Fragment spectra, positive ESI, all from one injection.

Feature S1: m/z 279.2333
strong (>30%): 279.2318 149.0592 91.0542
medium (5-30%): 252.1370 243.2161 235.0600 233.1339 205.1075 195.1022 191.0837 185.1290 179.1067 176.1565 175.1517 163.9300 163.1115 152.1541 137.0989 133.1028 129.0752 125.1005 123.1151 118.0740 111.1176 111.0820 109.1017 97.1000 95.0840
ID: Tentative composition C18H31O2+. Much of the strong signal is not assigned to this ion. RT = 293 s

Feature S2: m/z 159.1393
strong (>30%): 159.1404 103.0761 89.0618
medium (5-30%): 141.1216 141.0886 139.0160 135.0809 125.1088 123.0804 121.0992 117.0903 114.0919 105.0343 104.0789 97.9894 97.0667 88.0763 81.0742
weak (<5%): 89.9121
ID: Precursor loses C4H8 to 103.0761. RT = 308 s

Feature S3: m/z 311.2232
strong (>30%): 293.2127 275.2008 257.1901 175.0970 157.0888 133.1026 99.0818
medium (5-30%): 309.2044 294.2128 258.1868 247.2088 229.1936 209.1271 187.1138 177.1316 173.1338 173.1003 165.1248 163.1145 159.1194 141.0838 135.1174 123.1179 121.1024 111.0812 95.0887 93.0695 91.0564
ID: Precursor loses 2 H2O to 275.2008, 3 H2O to 257.1901. Tentative composition C18H31O4+. RT = 297 s

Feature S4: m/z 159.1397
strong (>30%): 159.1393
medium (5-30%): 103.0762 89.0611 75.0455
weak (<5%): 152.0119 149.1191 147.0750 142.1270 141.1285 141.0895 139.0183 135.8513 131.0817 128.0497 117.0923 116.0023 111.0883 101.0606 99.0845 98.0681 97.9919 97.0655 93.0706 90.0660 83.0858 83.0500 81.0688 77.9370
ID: Precursor loses H2O to 141.1285, C3H6 to 117.0923, C4H8 to 103.0762. Small ions: 83.0858 C6H11+. RT = 304 s

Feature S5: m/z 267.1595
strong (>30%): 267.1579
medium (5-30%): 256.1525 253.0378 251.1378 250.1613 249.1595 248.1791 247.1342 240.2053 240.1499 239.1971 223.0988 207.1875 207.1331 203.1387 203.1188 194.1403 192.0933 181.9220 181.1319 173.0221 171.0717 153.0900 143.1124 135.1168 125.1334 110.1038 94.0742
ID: Precursor loses C5H8O4 to 135.1168. Peaks explained: 153.0900 C9H13O2+, 135.1168 C10H15+. Tentative composition C15H23O4+. Much of the strong signal is not assigned to this ion. RT = 301 s

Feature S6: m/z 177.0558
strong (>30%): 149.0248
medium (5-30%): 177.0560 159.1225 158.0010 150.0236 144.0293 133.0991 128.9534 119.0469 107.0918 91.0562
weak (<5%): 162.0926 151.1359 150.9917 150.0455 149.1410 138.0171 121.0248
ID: Precursor loses C2H4 to 149.0248. Composition C10H9O3+; not identified further. A better scan would help confirm this. RT = 282 s

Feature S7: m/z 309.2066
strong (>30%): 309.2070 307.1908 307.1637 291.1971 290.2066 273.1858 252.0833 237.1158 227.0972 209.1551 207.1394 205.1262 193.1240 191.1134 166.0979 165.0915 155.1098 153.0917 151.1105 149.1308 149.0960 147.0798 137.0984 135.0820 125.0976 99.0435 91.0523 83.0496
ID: Assigned ions: 149.0960 C10H13O+, 99.0435 C5H7O2+, 83.0496 C5H7O+. Tentative composition C18H29O4+. RT = 292 s

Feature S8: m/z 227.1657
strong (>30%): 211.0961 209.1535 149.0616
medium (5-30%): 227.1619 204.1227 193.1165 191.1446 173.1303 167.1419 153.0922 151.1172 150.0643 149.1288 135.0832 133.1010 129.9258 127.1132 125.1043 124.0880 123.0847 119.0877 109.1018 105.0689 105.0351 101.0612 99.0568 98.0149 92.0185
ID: Precursor loses H2O to 209.1535, 2 H2O to 191.1446. Tentative composition C13H23O3+. A better scan would help confirm this. Much of the strong signal is not assigned to this ion. RT = 292 s

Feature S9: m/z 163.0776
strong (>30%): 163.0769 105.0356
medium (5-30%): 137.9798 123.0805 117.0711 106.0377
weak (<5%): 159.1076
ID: Precursor loses CH2O2 to 117.0711. RT = 310 s

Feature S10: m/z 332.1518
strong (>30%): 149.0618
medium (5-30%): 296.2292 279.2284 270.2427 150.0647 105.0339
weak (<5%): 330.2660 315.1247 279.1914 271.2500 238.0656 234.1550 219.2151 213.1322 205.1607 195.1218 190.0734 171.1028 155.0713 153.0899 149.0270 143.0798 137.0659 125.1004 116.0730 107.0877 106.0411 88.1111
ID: Tentative composition C18H22NO5+. A better scan would help confirm this. Much of the strong signal is not assigned to this ion. RT = 289 s

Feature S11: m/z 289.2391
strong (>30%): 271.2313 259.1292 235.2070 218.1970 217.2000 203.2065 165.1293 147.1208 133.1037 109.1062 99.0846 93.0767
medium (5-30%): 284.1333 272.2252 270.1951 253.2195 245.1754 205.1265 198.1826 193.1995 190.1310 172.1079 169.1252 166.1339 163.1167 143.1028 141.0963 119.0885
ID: Precursor loses 3 H2O to 235.2070. Tentative composition C16H33O4+. A better scan would help confirm this. Much of the strong signal is not assigned to this ion. RT = 295 s

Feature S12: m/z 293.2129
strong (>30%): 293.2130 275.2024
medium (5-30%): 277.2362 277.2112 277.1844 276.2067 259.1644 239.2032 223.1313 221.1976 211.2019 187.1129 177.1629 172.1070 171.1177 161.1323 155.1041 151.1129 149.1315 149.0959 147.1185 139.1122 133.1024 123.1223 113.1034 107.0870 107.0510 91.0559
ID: Tentative composition C18H29O3+. A better scan would help confirm this. RT = 294 s

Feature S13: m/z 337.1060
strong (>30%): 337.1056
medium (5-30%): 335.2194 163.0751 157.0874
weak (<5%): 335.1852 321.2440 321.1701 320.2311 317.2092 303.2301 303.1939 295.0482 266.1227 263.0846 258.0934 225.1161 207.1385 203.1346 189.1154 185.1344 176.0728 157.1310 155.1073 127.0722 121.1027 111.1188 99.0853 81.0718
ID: Composition C18H18NaO5+; not identified further. Another ion of the same compound would help confirm this. RT = 297 s

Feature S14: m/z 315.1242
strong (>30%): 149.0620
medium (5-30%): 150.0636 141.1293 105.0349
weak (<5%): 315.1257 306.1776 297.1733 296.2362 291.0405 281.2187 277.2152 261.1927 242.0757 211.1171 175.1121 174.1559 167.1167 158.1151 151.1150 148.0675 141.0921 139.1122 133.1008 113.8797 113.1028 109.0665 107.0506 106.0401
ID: Tentative composition C18H19O5+. A better scan would help confirm this. Much of the strong signal is not assigned to this ion. RT = 270 s

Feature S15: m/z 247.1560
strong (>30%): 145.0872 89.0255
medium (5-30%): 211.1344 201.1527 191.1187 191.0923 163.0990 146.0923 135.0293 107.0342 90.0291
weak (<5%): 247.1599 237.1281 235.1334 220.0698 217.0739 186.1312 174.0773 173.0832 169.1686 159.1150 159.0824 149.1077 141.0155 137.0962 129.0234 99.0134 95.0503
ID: Precursor loses C4H8 to 191.0923. Tentative composition C12H23O5+. A better scan would help confirm this. RT = 287 s

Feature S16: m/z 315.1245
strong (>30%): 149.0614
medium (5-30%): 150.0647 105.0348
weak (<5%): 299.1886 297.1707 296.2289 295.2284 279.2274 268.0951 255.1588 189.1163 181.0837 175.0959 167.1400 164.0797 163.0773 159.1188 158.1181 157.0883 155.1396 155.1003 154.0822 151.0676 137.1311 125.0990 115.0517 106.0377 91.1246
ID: Tentative composition C18H19O5+. A better scan would help confirm this. Much of the strong signal is not assigned to this ion. RT = 268 s

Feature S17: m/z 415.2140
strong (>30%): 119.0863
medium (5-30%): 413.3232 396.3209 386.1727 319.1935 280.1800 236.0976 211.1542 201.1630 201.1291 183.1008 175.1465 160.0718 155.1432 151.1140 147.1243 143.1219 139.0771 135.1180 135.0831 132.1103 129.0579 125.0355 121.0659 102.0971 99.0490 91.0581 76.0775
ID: Tentative composition C24H31O6+. A better scan would help confirm this. RT = 316 s

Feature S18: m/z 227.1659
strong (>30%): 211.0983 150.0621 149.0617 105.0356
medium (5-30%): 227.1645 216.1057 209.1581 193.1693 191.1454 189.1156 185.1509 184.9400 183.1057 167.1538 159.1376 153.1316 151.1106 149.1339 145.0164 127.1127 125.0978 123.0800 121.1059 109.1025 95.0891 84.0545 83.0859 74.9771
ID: Tentative composition C13H23O3+. A better scan would help confirm this. Much of the strong signal is not assigned to this ion. RT = 310 s

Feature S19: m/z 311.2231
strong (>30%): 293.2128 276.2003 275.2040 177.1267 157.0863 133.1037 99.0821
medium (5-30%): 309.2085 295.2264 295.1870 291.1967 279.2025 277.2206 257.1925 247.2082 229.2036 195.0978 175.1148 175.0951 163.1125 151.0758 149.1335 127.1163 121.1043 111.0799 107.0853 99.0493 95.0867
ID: Tentative composition C18H31O4+. RT = 299 s

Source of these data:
Organism: Homo sapiens
Mass spectrometer: maXis
Preparation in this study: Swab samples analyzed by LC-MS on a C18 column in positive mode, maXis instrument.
Sample metadata: material: skin swab, nose; method: C18 column, positive mode, maXis
Title: Surferbiome London
Keywords: surferbiome, american gut
Accession: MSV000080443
